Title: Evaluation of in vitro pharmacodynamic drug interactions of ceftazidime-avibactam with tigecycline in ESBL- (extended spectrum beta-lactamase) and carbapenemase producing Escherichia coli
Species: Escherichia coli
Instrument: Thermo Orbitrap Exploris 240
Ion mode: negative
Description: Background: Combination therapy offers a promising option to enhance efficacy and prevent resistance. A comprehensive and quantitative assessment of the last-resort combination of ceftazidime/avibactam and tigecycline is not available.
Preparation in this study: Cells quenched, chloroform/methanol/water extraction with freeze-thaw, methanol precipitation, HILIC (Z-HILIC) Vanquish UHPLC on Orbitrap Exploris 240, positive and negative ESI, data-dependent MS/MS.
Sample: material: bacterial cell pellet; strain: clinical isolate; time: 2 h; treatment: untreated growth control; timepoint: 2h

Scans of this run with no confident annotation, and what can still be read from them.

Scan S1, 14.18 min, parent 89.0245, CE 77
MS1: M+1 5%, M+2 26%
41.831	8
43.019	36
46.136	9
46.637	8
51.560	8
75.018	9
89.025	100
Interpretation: Ion formula C3H5O3-; adduct and structure open.

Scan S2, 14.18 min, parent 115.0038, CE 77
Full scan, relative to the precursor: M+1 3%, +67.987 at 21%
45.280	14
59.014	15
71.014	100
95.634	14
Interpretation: Ion C4H3O4-, likely [M-H]- of C4H4O4; structure open. Confidence 0.99.
Peak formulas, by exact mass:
- 71.014: C3H3O2- loss of CO2
- 59.014: C2H3O2- loss of C2O2
Ranked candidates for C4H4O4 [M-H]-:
- Fumaric acid, O=C(O)C=CC(=O)O, p=0.41
- something else, p=0.59

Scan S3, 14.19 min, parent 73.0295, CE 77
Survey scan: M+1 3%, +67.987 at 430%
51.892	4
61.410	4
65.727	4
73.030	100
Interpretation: Ion formula probably C3H5O2-. A better scan would help confirm this.

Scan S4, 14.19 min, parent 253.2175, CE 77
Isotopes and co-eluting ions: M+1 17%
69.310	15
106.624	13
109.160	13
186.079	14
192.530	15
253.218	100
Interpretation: Ion formula C16H29O2-; adduct and structure open. A better scan would help confirm this.

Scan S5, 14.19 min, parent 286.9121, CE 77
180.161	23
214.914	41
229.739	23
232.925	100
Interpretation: Likely inorganic or metal-containing ion. Confidence 0.65.

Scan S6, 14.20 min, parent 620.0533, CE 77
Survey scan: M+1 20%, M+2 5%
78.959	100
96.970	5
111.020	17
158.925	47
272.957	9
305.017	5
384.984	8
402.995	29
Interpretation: Tentatively CC(=O)NC1C(OP(=O)(O)OP(=O)(O)OCC2OC(n3ccc(=O)[nH]c3=O)C(O)C2O)OC(C(=O)O)C(O)C1O (C17H25N3O18P2, [M-H]-). Confidence 0.69.
Peak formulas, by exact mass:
- 402.995: C9H13N2O12P2-
- 384.984: C9H11N2O11P2-
- 305.017: C9H10N2O8P-
- 272.957: C5H7O9P2-
- 111.020: C4H3N2O2-
- 96.970: H2O4P-
- 78.959: O3P-
Ranked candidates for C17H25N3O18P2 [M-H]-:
- CC(=O)NC1C(OP(=O)(O)OP(=O)(O)OCC2OC(n3ccc(=O)[nH]c3=O)C(O)C2O)OC(C(=O)O)C(O)C1O, p=0.69
- CC(=O)NC1C(O)OC(C(=O)OP(=O)(O)OP(=O)(O)OCC2OC(n3ccc(=O)[nH]c3=O)C(O)C2O)C(O)C1O, p=0.05
- CC(=O)NC1C(O)OC(C(=O)OC2C(COP(=O)(O)OP(=O)(O)O)OC(n3ccc(=O)[nH]c3=O)C2O)C(O)C1O, p=0.04
- something else, p=0.22

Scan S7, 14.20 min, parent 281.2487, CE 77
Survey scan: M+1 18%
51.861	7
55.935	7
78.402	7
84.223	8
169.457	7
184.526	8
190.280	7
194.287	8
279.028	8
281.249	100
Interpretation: Ion formula C18H33O2-; adduct and structure open. A better scan would help confirm this.

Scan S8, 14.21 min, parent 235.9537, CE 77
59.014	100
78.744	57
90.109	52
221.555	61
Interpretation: Likely inorganic or metal-containing ion. A better scan would help confirm this. Confidence 0.78.

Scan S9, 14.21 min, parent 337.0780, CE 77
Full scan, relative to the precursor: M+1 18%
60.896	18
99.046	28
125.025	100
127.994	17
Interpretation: Ion formula probably C12H17O11-. Confidence 0.51.
Peak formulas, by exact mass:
- 125.025: C6H5O3-
- 99.046: C5H7O2-

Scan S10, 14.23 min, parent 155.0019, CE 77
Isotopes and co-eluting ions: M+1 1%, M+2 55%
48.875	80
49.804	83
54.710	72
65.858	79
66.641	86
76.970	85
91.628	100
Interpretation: Ion formula probably C3H7O5S-. A better scan would help confirm this.

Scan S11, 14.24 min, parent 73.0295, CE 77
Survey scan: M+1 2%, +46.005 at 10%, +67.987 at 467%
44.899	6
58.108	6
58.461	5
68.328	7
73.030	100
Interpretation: Ion formula probably C3H5O2-. A better scan would help confirm this.

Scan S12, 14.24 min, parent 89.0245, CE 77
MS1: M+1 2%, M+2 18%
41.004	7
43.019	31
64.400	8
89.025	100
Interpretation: Ion formula C3H5O3-; adduct and structure open. Confidence 1.00.
Peak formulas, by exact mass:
- 89.025: C3H5O3- (precursor)
- 43.019: C2H3O- loss of CH2O2
- 41.004: C2HO- loss of CH4O2

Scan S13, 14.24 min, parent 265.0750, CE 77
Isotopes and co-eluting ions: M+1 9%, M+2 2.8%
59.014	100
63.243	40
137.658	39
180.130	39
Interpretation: Ion formula C10H17O6S-; adduct and structure open. A better scan would help confirm this. Much of the strong signal is not assigned to this ion.

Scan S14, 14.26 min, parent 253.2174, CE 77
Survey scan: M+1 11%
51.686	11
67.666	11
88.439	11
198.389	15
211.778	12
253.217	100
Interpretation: Ion formula C16H29O2-; adduct and structure open. A better scan would help confirm this.

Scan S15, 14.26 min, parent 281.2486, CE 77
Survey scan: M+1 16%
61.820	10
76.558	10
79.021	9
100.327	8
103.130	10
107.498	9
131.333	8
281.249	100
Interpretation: Ion formula C18H33O2-; adduct and structure open. A better scan would help confirm this.

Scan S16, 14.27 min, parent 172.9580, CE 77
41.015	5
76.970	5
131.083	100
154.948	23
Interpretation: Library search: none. Formula: undetermined. The spectrum may be mixed.

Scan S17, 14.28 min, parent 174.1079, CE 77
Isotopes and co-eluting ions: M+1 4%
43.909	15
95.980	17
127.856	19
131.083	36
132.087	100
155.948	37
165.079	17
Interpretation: Ion formula C6H13N4O2-; adduct and structure open. The selected precursor is its M+1 isotope peak.

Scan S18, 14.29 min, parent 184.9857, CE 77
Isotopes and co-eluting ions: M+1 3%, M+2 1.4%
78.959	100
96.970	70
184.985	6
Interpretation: Tentatively 3-phosphoglyceric acid, O=C(O)C(O)COP(=O)(O)O (C3H7O7P, [M-H]-). Confidence 0.59.
Peak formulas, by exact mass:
- 184.985: C3H6O7P- (precursor)
- 96.970: H2O4P- loss of C3H4O3
- 78.959: O3P-
Ranked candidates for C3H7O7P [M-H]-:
- 3-phosphoglyceric acid, O=C(O)C(O)COP(=O)(O)O, p=0.59
- 2-phosphoglyceric acid, O=C(O)C(CO)OP(=O)(O)O, p=0.22
- phosphono 2,3-dihydroxypropanoate, O=C(OP(=O)(O)O)C(O)CO, p=0.03
- something else, p=0.16

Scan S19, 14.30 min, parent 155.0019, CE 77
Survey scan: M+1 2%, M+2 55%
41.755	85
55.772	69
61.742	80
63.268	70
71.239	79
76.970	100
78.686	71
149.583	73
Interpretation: Ion formula C3H7O5S-; adduct and structure open. A better scan would help confirm this.

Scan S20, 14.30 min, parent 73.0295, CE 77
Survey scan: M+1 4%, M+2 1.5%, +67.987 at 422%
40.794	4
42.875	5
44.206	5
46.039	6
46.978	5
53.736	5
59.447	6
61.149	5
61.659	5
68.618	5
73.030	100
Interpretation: Ion formula C3H5O2-; adduct and structure open. May be an in-source fragment.

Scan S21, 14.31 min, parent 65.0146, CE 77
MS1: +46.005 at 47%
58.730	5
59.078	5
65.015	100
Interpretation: Ion formula C3HN2-; adduct and structure open. A better scan would help confirm this.

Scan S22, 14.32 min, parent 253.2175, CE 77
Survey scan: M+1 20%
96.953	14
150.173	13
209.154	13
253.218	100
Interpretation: Ion C16H29O2-, likely [M-H]- of C16H30O2; structure open.
